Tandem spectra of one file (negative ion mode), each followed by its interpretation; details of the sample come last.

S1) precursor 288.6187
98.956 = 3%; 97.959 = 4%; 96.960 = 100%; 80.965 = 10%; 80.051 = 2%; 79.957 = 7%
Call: Likely multiply charged ion. This ion alone may not settle the call. Confidence 0.90. Retention time: 4.6 min. Energy setting: 30.

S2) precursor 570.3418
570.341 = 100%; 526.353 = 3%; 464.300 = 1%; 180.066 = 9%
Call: Likely Tyr-CA, CC(CCC(=O)NC(Cc1ccc(O)cc1)C(=O)O)C1CCC2C3C(O)CC4CC(O)CCC4(C)C3CC(O)C12C or a close isomer (C33H49NO7, [M-H]-). Confidence 0.88. Retention time: 4.6 min. Energy setting: 30.
Fragment ions: 180.066 = C9H10NO3-; 464.300 = C26H42NO6-; 526.353 = C32H48NO5- (CO2 lost); 570.341 = C33H48NO7- precursor
Ranked candidates for C33H49NO7 [M-H]-: Tyr-CA, CC(CCC(=O)NC(Cc1ccc(O)cc1)C(=O)O)C1CCC2C3C(O)CC4CC(O)CCC4(C)C3CC(O)C12C (0.10); Tyr-aMCA, CC(CCC(=O)NC(Cc1ccc(O)cc1)C(=O)O)C1CCC2C3C(O)C(O)C4CC(O)CCC4(C)C3CCC12C (in silico) (0.05); CC(CCC(=O)NC(Cc1ccc(O)cc1)C(=O)O)C1C(O)CC2C3C(O)CC4CC(O)CCC4(C)C3CCC21C (in silico) (0.03); something else (0.82)

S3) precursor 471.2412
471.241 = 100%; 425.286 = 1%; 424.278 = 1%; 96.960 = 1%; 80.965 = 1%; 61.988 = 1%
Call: Best ion formula, uncertain: C24H39O7S-. Retention time: 4.6 min. Energy setting: 30.

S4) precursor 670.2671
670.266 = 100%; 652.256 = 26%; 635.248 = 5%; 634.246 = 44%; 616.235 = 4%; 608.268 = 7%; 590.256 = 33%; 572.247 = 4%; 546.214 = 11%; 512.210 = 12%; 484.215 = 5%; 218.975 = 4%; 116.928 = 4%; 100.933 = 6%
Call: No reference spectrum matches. Formula: undetermined. Neutral losses: H2O to 652.256, 2 H2O to 634.246. Retention time: 4.6 min. Energy setting: 30.

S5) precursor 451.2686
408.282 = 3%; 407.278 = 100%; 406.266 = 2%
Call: Best ion formula, uncertain: C25H39O7-. Retention time: 4.7 min. Energy setting: 30.

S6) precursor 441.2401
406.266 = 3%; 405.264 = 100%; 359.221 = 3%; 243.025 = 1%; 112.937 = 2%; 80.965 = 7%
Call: Ion C24H38ClO5-, likely [M+Cl]- of C24H38O5; structure open. Confidence 0.84. Retention time: 4.7 min. Energy setting: 30.
Fragment ions: 405.264 = C24H37O5- (HCl lost)
Ranked candidates for C24H38O5 [M+Cl]-: 3-Dehydrocholic acid, CC(CCC(=O)O)C1CCC2C3C(O)CC4CC(=O)CCC4(C)C3CC(O)C12C (0.20); something else (0.80)

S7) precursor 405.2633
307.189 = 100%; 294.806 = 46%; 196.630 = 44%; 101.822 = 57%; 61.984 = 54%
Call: Ion formula C24H37O5-; adduct and structure open. Some main peaks are unassigned, so the spectrum may be mixed. Retention time: 4.7 min. Energy setting: 30.

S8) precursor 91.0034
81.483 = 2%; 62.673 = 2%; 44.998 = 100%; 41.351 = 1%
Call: Ion formula C2H3O4-; adduct and structure open. A better scan would help confirm this. Confidence 0.91. The spectrum may be mixed. Retention time: 4.7 min. Energy setting: 30.
Fragment ions: 44.998 = CHO2- (CH2O2 lost)

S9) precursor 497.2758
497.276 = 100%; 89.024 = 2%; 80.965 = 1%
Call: Best ion formula, uncertain: C26H41O9-. This ion alone may not settle the call. Confidence 0.82. Retention time: 4.7 min. Energy setting: 30.
Fragment ions: 89.024 = C3H5O3-; 497.276 = C26H41O9- precursor

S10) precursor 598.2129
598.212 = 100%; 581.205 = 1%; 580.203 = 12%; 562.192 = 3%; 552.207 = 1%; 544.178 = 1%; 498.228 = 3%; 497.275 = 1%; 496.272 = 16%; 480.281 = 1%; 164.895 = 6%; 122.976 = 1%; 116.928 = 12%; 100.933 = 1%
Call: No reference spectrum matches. Formula: undetermined. Neutral losses: H2O to 580.203, 2 H2O to 562.192. Retention time: 4.7 min. Energy setting: 30.

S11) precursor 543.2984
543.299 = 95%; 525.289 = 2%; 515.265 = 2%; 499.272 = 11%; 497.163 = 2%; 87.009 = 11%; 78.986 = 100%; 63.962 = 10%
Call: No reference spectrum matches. Candidate ion formulas, none certain: C28H47O8S- (83% of fragment height). If right, neutral C28H48O8S, [M-H]-. If C28H47O8S-: fragment formulas: 499.272 C26H43O7S-, 87.009 C3H3O3-, 78.986 CH3O2S-. Retention time: 4.8 min. Energy setting: 30.

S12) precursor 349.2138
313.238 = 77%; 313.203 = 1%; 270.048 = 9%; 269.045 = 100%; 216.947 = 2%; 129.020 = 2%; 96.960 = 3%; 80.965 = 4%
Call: Ion C18H34ClO4-, likely [M+Cl]- of C18H34O4; structure open. Retention time: 4.8 min. Energy setting: 30.

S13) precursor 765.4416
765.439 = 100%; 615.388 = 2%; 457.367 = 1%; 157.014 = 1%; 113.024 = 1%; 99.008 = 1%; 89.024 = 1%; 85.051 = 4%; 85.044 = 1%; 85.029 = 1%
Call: Ion formula C41H65O13-; adduct and structure open. Confidence 0.98. Retention time: 4.8 min. Energy setting: 30.
Fragment ions: 85.029 = C4H5O2-; 89.024 = C3H5O3-; 99.008 = C4H3O3-; 113.024 = C5H5O3-; 157.014 = C6H5O5-; 457.367 = C30H49O3-; 615.388 = C36H55O8-; 765.439 = C41H65O13- precursor

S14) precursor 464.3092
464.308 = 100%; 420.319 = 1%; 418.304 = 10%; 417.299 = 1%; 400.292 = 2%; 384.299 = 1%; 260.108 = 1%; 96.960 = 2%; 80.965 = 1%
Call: Best ion formula, uncertain: C27H43O6-. What was isolated is the M+1 isotope of that ion. Retention time: 4.8 min. Energy setting: 30.

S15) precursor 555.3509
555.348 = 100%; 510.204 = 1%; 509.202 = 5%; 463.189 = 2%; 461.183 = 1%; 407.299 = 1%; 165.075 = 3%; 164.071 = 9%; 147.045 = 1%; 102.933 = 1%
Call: Best ion formula, uncertain: C33H48NO6-. What was isolated is the M+1 isotope of that ion. Retention time: 4.8 min. Energy setting: 30.

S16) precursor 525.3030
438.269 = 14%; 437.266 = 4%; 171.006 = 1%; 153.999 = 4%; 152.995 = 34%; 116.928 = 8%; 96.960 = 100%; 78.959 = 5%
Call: Ion formula C24H47NO9P-; adduct and structure open. What was isolated is the M+1 isotope of that ion. The spectrum may be mixed. Retention time: 4.8 min. Energy setting: 30.

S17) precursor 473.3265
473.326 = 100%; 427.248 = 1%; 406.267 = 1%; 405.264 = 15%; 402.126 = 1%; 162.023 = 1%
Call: Best ion formula, uncertain: C29H45O5-. Confidence 0.81. Retention time: 4.8 min. Energy setting: 30.
Fragment ions: 405.264 = C24H37O5- (C5H8 lost); 473.326 = C29H45O5- precursor

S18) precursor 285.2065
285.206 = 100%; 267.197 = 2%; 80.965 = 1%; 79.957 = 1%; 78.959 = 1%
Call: Ion C16H29O4-, likely [M-H]- of C16H30O4; structure open. Retention time: 4.8 min. Energy setting: 30.

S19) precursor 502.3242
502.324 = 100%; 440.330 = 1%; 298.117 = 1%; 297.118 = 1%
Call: Best ion formula, uncertain: C30H45O6-. What was isolated is the M+1 isotope of that ion. Retention time: 4.8 min. Energy setting: 30.

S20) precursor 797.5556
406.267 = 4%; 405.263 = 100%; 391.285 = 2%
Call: Best ion formula, uncertain: C48H77O9-. Confidence 0.54. Retention time: 4.8 min. Energy setting: 30.
Fragment ions: 405.263 = C24H37O5-

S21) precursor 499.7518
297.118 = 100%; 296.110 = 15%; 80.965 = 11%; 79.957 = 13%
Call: Likely multiply charged ion. This ion alone may not settle the call. Confidence 0.90. The spectrum may be mixed. Retention time: 4.8 min. Energy setting: 30.

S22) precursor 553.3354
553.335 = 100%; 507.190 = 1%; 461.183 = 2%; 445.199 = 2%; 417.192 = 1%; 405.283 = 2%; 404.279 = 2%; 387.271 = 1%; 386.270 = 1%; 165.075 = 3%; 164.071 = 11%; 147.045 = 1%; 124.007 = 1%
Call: Ion C33H46NO6-, likely [M-H]- of C33H47NO6; structure open. What was isolated is the M+1 isotope of that ion. Confidence 0.92. Retention time: 4.8 min. Energy setting: 30.

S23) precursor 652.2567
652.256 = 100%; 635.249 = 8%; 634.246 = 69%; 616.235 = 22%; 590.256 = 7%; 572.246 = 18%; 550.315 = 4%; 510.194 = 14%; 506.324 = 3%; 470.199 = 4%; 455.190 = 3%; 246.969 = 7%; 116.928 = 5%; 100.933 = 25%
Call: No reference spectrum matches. Formula: undetermined. Neutral losses: H2O to 634.246, 2 H2O to 616.235. Retention time: 4.9 min. Energy setting: 30.

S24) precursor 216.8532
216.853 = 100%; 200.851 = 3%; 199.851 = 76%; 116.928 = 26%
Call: Likely inorganic or metal-containing ion. Confidence 0.80. Retention time: 4.9 min. Energy setting: 30.

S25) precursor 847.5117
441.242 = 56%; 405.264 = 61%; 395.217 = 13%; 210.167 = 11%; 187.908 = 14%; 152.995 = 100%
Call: Best ion formula, uncertain: C48H76ClO10-. This ion alone may not settle the call. Confidence 0.89. Retention time: 4.9 min. Energy setting: 30.
Fragment ions: 152.995 = C4H6ClO4-; 405.264 = C24H37O5-; 441.242 = C30H33O3-

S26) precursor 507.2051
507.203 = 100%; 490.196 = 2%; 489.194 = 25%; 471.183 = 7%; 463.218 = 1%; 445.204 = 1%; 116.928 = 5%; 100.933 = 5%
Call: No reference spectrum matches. Candidate ion formulas, none certain: C26H35O8S- (57% of fragment height). Neutral losses: H2O to 489.194, 2 H2O to 471.183. Retention time: 4.9 min. Energy setting: 30.

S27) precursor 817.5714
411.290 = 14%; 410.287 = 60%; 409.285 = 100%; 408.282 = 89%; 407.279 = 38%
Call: Ion formula C48H79O10-; adduct and structure open. What was isolated is the M+2 isotope of that ion. Confidence 0.95. Retention time: 4.9 min. Energy setting: 30.

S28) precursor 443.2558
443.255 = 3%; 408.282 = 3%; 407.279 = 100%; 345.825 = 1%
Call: [M+Cl]- of C24H40O5; a weak lead is cholic acid, CC(CCC(=O)O)C1CCC2C3C(O)CC4CC(O)CCC4(C)C3CC(O)C12C or something close to it. Confidence 0.52. Retention time: 4.9 min. Energy setting: 30.
Fragment ions: 407.279 = C24H39O5- (HCl lost); 443.255 = C24H40ClO5- precursor
Ranked candidates for C24H40O5 [M+Cl]-: cholic acid, CC(CCC(=O)O)C1CCC2C3C(O)CC4CC(O)CCC4(C)C3CC(O)C12C (0.48); Muricholic acid, CC(CCC(=O)O)C1CCC2C3C(O)C(O)C4CC(O)CCC4(C)C3CCC12C (0.09); 1,3,12-Trihydroxycholan-24-oic acid, CC(CCC(=O)O)C1CCC2C3CCC4CC(O)CC(O)C4(C)C3CC(O)C12C (0.07); something else (0.36)

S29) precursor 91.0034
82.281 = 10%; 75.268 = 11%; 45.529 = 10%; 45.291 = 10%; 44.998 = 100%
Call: Ion formula C2H3O4-; adduct and structure open. A better scan would help confirm this. Confidence 0.92. The spectrum may be mixed. Retention time: 4.9 min. Energy setting: 30.
Fragment ions: 44.998 = CHO2- (CH2O2 lost)

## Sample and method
Organism: Mus musculus
MS platform: Thermo Orbitrap Exploris 120
Study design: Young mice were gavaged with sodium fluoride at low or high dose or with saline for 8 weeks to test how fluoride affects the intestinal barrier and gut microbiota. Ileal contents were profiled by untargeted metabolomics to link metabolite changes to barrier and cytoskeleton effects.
Extract: 80% methanol-water
Dose: 12 mg/kg
Time: 8 weeks
Material: ileal contents
Strain: C57BL/6J
Treatment: sodium fluoride (gavage)
Data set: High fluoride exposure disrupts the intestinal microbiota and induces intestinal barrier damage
